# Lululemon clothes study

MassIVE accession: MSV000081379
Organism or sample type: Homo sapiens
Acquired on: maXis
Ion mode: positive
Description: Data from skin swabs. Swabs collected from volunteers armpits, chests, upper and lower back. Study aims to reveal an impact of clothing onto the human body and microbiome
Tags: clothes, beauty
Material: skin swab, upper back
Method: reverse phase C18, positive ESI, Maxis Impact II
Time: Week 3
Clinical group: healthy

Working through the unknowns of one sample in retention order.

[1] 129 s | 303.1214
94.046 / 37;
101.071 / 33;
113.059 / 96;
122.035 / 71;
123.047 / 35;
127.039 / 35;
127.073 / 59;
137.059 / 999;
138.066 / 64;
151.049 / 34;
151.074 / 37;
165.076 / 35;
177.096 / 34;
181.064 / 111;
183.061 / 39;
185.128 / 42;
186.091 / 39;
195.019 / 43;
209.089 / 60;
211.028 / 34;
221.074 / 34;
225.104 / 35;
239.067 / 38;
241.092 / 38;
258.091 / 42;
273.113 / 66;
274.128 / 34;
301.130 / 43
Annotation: Best ion formula, uncertain: C17H19O5+. Estimated probability 0.59.
Assigned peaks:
  113.059 = C6H9O2+
  137.059 = C8H9O2+
  181.064 = C13H9O+
  273.113 = C16H17O4+

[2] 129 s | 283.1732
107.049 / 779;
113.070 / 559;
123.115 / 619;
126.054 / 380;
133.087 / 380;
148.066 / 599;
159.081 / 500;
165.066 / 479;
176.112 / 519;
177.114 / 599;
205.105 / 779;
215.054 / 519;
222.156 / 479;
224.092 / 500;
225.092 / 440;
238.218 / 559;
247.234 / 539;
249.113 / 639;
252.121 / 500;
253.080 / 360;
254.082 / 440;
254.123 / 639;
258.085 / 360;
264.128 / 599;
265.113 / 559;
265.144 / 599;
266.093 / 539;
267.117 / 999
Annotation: Best ion formula, uncertain: C12H27O7+. This scan alone may not settle the call. Some main peaks are unassigned, so the spectrum may be mixed.

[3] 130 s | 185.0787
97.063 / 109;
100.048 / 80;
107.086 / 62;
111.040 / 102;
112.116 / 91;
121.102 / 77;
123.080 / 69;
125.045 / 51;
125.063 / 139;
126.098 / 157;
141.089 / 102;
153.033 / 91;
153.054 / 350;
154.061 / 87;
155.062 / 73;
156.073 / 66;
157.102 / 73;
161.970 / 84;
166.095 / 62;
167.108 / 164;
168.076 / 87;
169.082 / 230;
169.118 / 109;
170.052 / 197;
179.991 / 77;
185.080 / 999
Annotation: The ion is C9H13O4+. This scan alone may not settle the call.

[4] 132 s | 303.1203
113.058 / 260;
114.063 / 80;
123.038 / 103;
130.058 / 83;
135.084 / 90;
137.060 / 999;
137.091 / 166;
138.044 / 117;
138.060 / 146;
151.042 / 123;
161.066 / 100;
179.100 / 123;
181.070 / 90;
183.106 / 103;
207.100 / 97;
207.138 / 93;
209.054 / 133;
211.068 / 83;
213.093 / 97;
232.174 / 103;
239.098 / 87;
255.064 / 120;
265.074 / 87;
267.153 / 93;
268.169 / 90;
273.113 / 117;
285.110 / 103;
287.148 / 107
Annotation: The ion is C17H19O5+. This scan alone may not settle the call.

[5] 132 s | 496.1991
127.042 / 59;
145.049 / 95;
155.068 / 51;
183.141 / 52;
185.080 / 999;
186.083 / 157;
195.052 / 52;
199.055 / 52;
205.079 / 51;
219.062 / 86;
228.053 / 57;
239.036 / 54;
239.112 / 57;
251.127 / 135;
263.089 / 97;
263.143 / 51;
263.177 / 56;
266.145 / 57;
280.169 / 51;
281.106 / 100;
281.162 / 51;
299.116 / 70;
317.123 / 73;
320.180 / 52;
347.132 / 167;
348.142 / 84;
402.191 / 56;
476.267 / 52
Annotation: Best ion formula, uncertain: C20H34NO13+. Estimated probability 0.57.
Assigned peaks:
  145.049 = C6H9O4+
  185.080 = C9H13O4+
  239.112 = C9H19O7+
  251.127 = C14H19O4+
  263.089 = C14H15O5+
  263.143 = C19H19O+
  280.169 = C19H22NO+
  317.123 = C14H21O8+
  347.132 = C15H23O9+

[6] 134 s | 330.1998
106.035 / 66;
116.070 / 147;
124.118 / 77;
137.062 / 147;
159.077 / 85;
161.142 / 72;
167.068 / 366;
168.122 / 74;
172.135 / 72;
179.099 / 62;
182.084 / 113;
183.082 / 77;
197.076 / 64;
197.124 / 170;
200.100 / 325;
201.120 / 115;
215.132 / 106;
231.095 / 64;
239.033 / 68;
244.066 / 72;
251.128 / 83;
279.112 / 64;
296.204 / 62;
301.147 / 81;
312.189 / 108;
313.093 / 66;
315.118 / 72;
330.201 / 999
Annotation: Mass differences fit H2O to 312.189. Low-mass fragments fit 172.135 C9H18NO2+, 161.142 C6H17N4O+, 116.070 C5H10NO2+.

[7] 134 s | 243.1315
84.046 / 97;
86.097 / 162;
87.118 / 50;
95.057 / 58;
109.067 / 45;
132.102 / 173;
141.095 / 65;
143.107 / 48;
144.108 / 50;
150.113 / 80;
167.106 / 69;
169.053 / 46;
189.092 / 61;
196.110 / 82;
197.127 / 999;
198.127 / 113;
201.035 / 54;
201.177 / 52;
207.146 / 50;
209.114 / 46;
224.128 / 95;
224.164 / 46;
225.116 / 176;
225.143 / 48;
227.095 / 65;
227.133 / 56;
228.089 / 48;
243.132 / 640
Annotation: Likely formula C11H18N2O4 ([M+H]+, ion C11H19N2O4+). Class: Carboxylic acids and derivatives. This scan alone may not settle the call. Estimated probability 0.79.
Ranked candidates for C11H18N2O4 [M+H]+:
  33% Pyroglutamylleucine, CC(C)CC(NC(=O)C1CCC(=O)N1)C(=O)O
  7% PyroglutamylIsoleucine, CCC(C)C(NC(=O)C1CCC(=O)N1)C(=O)O
  5% 2-[(5-oxopyrrolidine-2-carbonyl)amino]hexanoic acid, CCCCC(NC(=O)C1CCC(=O)N1)C(=O)O
  55% none of these
Assigned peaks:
  84.046 = C4H6NO+
  86.097 = C5H12N+
  87.118 = C6H15+
  132.102 = C6H14NO2+
  143.107 = C8H15O2+
  150.113 = C6H16NO3+
  167.106 = C10H15O2+
  197.127 = C10H17N2O2+
  243.132 = precursor

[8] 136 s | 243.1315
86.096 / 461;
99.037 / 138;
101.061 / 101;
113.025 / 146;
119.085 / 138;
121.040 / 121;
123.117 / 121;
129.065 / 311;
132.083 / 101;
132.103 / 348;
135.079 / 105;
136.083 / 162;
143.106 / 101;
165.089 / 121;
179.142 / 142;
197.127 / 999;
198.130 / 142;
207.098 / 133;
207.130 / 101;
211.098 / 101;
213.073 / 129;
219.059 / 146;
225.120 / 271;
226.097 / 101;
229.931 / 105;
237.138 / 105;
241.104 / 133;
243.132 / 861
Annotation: Likely formula C11H18N2O4 ([M+H]+, ion C11H19N2O4+). Class: Carboxylic acids and derivatives. This scan alone may not settle the call. Estimated probability 0.83.
Ranked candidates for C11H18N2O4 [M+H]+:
  31% Pyroglutamylleucine, CC(C)CC(NC(=O)C1CCC(=O)N1)C(=O)O
  9% PyroglutamylIsoleucine, CCC(C)C(NC(=O)C1CCC(=O)N1)C(=O)O
  3% 2-[(5-oxopyrrolidine-2-carbonyl)amino]hexanoic acid, CCCCC(NC(=O)C1CCC(=O)N1)C(=O)O
  57% none of these
Assigned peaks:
  86.096 = C5H12N+
  101.061 = C5H9O2+
  113.025 = C5H5O3+
  119.085 = C9H11+
  121.040 = C6H5N2O+
  123.117 = C9H15+
  129.065 = C5H9N2O2+
  132.083 = C9H10N+
  132.103 = C6H14NO2+
  135.079 = C9H11O+
  143.106 = C8H15O2+
  165.089 = C10H13O2+
  197.127 = C10H17N2O2+
  243.132 = precursor

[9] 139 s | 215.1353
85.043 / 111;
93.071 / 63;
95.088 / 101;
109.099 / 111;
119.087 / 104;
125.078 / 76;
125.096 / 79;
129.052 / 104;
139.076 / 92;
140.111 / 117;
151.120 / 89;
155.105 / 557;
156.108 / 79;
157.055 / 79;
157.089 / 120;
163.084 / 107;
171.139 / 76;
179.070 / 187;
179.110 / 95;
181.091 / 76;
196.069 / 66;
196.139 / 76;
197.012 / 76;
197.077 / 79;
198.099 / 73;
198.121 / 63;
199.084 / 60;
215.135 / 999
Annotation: Mass differences fit CH2O2 + H2O to 151.120.

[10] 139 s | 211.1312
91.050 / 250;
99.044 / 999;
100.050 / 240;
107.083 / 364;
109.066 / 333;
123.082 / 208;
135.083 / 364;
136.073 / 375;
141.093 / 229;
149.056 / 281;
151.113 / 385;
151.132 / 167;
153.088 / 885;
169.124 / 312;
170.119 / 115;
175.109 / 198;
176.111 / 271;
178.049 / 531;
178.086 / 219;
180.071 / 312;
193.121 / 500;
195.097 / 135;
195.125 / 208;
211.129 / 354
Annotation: The ion is C12H19O3+. This scan alone may not settle the call.

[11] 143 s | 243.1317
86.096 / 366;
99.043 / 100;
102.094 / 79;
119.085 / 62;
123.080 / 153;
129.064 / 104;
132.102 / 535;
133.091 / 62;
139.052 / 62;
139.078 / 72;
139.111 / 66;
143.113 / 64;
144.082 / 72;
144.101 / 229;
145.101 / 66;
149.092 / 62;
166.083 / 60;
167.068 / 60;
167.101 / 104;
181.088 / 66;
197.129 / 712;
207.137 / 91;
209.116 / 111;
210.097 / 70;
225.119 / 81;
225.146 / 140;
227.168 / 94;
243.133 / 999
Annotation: Best ion formula, uncertain: C11H19N2O4+. Class: Carboxylic acids and derivatives. Estimated probability 0.57.
Ranked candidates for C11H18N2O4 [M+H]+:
  31% Pyroglutamylleucine, CC(C)CC(NC(=O)C1CCC(=O)N1)C(=O)O
  69% none of these
Assigned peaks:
  86.096 = C5H12N+
  99.043 = C5H7O2+
  119.085 = C9H11+
  123.080 = C8H11O+
  132.102 = C6H14NO2+
  139.052 = C6H7N2O2+
  139.111 = C9H15O+
  144.082 = C10H10N+
  144.101 = C7H14NO2+
  149.092 = C5H13N2O3+
  167.101 = C5H15N2O4+
  181.088 = C10H13O3+
  197.129 = C10H17N2O2+
  243.133 = precursor

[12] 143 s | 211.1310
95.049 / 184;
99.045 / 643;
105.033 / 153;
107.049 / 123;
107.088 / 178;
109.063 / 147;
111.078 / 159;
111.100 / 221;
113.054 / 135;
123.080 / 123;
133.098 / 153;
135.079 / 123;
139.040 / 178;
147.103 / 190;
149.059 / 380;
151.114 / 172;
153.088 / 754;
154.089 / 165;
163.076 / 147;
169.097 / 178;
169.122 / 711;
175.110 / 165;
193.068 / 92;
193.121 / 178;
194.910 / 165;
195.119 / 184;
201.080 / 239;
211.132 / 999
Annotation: Likely formula C12H18O3 ([M+H]+, ion C12H19O3+). This scan alone may not settle the call. Estimated probability 0.89.
Assigned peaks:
  95.049 = C6H7O+
  99.045 = C5H7O2+
  105.033 = C7H5O+
  107.049 = C7H7O+
  123.080 = C8H11O+
  135.079 = C9H11O+
  139.040 = C7H7O3+
  147.103 = C7H15O3+
  149.059 = C9H9O2+
  163.076 = C10H11O2+
  169.122 = C10H17O2+
  175.110 = C12H15O+
  193.121 = C12H17O2+
  211.132 = precursor

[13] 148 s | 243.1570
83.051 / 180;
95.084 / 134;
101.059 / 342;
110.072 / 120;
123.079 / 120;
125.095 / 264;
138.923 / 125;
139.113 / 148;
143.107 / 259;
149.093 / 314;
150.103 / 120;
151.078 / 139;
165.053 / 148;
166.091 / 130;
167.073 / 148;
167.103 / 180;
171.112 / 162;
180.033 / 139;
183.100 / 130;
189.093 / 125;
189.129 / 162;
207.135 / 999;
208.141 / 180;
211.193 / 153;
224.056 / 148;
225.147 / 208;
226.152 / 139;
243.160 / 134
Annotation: Best ion formula, uncertain: C13H23O4+. This scan alone may not settle the call.

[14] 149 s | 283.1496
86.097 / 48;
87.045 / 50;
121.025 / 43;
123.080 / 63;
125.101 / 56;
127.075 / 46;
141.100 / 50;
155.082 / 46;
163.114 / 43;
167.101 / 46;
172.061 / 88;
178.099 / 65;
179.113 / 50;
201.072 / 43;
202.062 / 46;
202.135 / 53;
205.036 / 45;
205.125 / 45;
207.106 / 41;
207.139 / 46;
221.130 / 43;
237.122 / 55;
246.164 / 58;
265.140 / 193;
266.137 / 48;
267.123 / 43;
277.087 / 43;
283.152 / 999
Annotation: Mass differences fit H2O to 265.140. Low-mass fragments fit 87.045 C4H7O2+, 86.097 C5H12N+. Possible markers: 86.097 (leucine or isoleucine immonium).

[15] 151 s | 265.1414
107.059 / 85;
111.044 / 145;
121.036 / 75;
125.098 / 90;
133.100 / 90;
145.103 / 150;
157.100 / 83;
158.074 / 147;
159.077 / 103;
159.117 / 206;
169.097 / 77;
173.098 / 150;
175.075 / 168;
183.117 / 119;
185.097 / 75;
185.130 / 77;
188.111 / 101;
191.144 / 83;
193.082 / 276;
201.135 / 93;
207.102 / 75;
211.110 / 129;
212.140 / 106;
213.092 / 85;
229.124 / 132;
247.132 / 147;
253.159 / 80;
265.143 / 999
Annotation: Best ion formula, uncertain: C15H21O4+. Estimated probability 0.61.
Assigned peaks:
  111.044 = C6H7O2+
  133.100 = C10H13+
  145.103 = C11H13+
  157.100 = C12H13+
  159.117 = C12H15+
  173.098 = C12H13O+
  175.075 = C11H11O2+
  183.117 = C14H15+
  185.097 = C13H13O+
  191.144 = C13H19O+
  207.102 = C12H15O3+
  211.110 = C15H15O+
  213.092 = C14H13O2+
  229.124 = C15H17O2+
  247.132 = C15H19O3+
  265.143 = precursor

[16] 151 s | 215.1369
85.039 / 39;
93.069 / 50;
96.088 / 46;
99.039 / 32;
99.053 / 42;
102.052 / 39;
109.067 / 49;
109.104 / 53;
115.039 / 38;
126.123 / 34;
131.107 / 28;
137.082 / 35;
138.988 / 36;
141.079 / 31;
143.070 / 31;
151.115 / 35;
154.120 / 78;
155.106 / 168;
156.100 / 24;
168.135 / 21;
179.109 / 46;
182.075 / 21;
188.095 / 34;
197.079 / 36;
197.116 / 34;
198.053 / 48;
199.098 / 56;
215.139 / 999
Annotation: The ion is C10H19N2O3+. This scan alone may not settle the call.

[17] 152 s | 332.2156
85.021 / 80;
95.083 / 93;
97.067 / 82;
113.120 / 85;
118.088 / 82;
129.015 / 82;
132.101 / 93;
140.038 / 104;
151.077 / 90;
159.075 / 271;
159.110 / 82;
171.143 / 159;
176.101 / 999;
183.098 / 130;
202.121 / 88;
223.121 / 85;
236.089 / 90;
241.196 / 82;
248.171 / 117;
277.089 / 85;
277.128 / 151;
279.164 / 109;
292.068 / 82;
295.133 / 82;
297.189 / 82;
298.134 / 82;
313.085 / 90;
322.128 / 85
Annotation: Best ion formula, uncertain: C15H30N3O5+. The call may need more than this one scan. Estimated probability 0.55.
Assigned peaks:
  118.088 = C5H12NO2+
  132.101 = C6H14NO2+
  151.077 = C9H11O2+
  159.075 = C6H11N2O3+
  176.101 = C6H14N3O3+
  183.098 = C5H15N2O5+

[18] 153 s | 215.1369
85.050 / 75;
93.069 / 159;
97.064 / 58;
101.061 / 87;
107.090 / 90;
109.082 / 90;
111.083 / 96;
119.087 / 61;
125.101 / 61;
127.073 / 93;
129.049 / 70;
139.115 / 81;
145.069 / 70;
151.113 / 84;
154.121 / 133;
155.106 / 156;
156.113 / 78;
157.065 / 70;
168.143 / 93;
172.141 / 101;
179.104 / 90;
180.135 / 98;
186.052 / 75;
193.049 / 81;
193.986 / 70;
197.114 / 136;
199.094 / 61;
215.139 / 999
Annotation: The ion is C10H19N2O3+. This scan alone may not settle the call.

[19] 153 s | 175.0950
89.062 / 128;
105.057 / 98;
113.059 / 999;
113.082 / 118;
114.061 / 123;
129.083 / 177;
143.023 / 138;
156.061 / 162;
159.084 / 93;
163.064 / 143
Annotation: Likely formula C8H14O4 ([M+H]+, ion C8H15O4+). This scan alone may not settle the call. Estimated probability 0.84.
Ranked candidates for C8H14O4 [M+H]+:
  21% Suberic acid, O=C(O)CCCCCCC(=O)O
  3% 5-hydroxy-3,6-dimethyloxane-2-carboxylic acid, CC1CC(O)C(C)OC1C(=O)O
  76% none of these
Assigned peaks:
  89.062 = C4H9O2+
  113.059 = C6H9O2+
